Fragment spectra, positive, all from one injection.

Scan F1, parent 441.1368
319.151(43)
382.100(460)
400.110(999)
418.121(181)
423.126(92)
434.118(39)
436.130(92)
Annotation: Formula candidates: C22H19F2N4O4+ (score 0.17, explains 63%). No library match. RT = 7.5 min

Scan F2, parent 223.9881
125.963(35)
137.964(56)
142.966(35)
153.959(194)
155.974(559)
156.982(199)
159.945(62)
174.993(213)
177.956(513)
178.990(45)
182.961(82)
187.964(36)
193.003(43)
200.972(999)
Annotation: Reads as inorganic or metal-containing ion. RT = 7.5 min

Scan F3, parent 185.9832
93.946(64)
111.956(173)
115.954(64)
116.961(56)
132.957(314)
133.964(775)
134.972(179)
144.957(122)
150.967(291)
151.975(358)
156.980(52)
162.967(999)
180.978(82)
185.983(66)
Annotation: Reads as inorganic or metal-containing ion. RT = 7.6 min

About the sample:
Source given for the study: environmental samples
Instrument: LTQ Orbitrap Elite
Sample metadata: latitude and longitude as deposited: 32.63 N, 117.14 W; method: LC-MS/MS positive mode, LTQ Orbitrap Elite; material: aerosol; setting: coastal air
Data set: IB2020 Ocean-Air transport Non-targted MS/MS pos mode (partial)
